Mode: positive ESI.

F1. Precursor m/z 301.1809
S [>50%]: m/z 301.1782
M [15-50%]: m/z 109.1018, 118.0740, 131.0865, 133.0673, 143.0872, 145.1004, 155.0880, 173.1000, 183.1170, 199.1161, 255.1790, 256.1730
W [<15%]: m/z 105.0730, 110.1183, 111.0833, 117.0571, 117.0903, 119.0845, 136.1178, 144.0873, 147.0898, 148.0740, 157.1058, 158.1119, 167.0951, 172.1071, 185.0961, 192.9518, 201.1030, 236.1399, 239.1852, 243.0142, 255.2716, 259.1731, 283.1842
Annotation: Composition C19H25O3+; not identified further. This scan alone may not settle the call. Elutes at 5.3 min.

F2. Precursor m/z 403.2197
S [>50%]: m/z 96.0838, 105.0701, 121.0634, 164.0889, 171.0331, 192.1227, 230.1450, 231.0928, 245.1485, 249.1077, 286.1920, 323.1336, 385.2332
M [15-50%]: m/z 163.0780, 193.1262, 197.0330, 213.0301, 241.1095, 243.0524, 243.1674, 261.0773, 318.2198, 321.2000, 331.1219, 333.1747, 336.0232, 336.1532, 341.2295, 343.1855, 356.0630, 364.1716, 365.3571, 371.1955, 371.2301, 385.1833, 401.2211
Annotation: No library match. No confident formula. Precursor loses CH4O to 371.1955. By mass alone: 105.0701 C8H9+. Elutes at 5.4 min.

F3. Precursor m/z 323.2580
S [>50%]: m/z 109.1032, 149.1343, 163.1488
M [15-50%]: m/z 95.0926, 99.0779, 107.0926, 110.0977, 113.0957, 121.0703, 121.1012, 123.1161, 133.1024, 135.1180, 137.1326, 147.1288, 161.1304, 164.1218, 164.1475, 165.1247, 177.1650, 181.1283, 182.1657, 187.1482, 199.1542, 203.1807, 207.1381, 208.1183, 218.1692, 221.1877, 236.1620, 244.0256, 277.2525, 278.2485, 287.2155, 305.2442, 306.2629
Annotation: Composition C20H35O3+; not identified further. Some main peaks are unassigned, so the spectrum may be mixed. Elutes at 5.8 min.

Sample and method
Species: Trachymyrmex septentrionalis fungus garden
Mass spectrometer: maXis
Study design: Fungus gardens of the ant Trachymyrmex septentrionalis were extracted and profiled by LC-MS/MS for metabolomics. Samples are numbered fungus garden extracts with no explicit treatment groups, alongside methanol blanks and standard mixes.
Material: fungus garden
Method: C18 UHPLC, maXis Q-TOF ESI
Extract: DCM:MeOH 2:1
Data set: 20180213 NSF FGA metadata MassIVE
Accession: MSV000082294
